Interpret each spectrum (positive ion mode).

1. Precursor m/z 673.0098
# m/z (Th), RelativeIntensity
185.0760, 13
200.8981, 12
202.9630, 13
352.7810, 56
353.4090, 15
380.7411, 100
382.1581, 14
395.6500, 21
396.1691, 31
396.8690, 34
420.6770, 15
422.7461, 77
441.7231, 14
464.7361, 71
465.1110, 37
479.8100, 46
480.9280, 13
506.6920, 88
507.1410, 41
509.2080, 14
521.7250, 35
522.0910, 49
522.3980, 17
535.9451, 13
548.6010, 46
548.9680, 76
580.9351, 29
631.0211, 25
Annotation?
Reads as inorganic or metal-containing ion. RT = 41.4 min

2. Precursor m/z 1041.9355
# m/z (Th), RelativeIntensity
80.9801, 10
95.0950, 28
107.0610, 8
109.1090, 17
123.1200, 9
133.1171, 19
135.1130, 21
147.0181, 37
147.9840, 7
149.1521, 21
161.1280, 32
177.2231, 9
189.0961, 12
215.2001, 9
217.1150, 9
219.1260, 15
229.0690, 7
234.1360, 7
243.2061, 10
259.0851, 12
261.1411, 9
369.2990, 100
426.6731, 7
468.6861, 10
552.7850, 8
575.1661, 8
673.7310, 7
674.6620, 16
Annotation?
No confident match or formula. RT = 41.3 min

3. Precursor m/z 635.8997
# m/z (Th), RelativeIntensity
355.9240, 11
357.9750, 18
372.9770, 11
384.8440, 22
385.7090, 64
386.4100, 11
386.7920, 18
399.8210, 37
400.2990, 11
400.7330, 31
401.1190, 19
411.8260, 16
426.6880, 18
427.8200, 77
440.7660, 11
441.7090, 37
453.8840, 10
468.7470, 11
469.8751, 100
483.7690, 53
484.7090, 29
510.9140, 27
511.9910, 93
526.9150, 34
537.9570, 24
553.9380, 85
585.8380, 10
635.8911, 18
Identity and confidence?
Reads as inorganic or metal-containing ion. RT = 41.4 min

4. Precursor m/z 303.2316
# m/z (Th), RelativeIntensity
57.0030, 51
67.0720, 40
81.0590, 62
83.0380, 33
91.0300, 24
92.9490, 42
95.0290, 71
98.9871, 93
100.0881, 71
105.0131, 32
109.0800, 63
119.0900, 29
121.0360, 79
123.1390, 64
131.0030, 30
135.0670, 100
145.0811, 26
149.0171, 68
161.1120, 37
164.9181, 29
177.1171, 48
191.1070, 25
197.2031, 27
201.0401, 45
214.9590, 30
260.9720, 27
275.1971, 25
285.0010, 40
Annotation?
Ion formula probably C20H31O2+. Some main peaks are unassigned, so the spectrum may be mixed. RT = 41.4 min

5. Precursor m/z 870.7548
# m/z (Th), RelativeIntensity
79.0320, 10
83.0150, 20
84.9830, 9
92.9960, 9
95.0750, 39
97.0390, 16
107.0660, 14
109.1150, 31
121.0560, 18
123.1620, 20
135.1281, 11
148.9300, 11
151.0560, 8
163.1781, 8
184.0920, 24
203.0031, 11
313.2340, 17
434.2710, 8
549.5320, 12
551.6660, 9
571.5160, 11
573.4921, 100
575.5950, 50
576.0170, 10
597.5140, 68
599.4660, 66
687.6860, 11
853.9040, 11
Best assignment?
Composition C55H100NO6+; not identified further. RT = 41.4 min

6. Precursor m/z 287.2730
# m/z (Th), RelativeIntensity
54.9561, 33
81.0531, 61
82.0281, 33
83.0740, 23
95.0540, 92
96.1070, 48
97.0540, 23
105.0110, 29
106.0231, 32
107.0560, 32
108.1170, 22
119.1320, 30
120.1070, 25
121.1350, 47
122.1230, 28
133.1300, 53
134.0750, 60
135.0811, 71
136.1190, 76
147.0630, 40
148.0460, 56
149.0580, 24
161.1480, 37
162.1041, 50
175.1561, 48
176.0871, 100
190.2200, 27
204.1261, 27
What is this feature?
Composition C21H35+; not identified further. This scan alone may not settle the call. Some main peaks are unassigned, so the spectrum may be mixed. RT = 41.3 min

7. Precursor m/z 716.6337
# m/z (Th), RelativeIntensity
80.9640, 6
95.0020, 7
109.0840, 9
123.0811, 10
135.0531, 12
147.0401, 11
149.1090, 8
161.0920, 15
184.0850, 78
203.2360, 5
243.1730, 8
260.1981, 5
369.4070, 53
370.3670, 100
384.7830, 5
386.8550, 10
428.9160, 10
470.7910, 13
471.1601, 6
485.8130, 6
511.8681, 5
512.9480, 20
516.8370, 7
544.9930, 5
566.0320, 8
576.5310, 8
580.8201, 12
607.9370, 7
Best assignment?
Ion formula probably C49H82NO2+. This scan alone may not settle the call. Some main peaks are unassigned, so the spectrum may be mixed. RT = 41.3 min

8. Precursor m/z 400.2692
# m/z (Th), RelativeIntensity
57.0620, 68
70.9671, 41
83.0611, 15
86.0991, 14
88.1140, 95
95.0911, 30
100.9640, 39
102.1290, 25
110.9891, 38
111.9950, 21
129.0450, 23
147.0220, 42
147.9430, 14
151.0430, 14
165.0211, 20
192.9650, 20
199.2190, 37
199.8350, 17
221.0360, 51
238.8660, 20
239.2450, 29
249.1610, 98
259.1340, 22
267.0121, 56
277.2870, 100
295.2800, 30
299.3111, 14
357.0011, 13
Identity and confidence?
Ion formula probably C21H38NO6+. Some main peaks are unassigned, so the spectrum may be mixed. RT = 41.4 min

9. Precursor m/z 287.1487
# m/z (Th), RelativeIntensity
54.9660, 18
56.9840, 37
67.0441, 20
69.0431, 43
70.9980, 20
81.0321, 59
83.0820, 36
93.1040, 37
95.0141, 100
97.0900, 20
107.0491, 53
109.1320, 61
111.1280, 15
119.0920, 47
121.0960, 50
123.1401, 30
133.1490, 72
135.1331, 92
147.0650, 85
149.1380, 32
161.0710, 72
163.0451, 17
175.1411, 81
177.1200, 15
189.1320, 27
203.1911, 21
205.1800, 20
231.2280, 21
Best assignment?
No annotation. RT = 41.4 min

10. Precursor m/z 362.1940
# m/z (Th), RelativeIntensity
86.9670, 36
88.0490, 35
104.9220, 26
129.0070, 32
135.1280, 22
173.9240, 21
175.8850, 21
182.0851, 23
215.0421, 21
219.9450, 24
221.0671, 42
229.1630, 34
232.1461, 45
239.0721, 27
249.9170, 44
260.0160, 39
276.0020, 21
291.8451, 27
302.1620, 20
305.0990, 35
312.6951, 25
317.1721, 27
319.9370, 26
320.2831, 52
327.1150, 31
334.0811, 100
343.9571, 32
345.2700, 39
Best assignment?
Mass differences fit CH3NO to 317.1721. RT = 41.3 min

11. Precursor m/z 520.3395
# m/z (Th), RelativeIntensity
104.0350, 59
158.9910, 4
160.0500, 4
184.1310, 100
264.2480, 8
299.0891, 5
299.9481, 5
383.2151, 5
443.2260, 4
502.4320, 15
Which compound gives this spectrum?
Ion formula probably C26H51NO7P+. This scan alone may not settle the call. Some main peaks are unassigned, so the spectrum may be mixed. RT = 41.3 min

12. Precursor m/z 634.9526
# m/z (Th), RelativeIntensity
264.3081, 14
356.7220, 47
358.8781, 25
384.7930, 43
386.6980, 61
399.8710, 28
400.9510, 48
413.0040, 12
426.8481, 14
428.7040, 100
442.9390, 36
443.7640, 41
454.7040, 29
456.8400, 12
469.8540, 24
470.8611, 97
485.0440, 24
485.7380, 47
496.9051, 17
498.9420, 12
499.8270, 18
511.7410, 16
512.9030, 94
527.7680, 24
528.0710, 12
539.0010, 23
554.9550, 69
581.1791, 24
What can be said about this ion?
Reads as inorganic or metal-containing ion. RT = 41.3 min

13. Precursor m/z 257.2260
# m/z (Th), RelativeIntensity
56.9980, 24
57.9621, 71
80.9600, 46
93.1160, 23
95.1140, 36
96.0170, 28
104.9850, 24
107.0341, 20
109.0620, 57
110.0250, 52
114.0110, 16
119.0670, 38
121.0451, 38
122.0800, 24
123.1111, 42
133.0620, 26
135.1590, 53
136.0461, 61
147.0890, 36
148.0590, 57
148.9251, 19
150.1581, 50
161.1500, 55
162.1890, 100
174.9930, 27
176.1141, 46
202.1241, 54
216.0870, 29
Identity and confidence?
Composition C19H29+; not identified further. This scan alone may not settle the call. Some main peaks are unassigned, so the spectrum may be mixed. RT = 41.3 min

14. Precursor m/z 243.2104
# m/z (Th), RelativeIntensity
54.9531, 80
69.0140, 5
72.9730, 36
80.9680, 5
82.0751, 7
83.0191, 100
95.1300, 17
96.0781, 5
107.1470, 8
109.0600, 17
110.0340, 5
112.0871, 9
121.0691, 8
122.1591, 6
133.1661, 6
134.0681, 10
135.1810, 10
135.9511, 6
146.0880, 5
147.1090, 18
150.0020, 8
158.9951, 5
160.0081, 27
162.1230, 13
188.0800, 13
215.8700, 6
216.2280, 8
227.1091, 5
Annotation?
Not annotated. RT = 41.3 min

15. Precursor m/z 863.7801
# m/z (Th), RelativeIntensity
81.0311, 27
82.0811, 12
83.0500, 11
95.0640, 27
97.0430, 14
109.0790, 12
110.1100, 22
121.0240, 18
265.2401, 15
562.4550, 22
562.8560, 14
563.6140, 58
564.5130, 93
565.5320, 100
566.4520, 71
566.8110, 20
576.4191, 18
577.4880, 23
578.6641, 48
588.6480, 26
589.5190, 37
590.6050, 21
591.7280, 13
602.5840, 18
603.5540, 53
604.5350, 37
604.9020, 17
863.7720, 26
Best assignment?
Ion formula probably C53H103N2O6+. Another ion of the same compound would help confirm this. RT = 41.3 min

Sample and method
Organism or sample type: Homo sapiens
MS platform: Orbitrap Eclipse
Preparation in this study: NIST SRM 1950 plasma lipid extract, capillary nanoLC, nanoelectrospray, Orbitrap Eclipse; data-dependent MS/MS acquired in Orbitrap or linear ion trap.
Study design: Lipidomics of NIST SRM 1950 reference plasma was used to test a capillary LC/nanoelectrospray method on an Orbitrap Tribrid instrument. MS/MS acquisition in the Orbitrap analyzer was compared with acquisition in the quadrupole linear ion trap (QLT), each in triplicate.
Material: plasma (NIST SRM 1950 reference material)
Method: MS/MS in quadrupole linear ion trap
Dataset: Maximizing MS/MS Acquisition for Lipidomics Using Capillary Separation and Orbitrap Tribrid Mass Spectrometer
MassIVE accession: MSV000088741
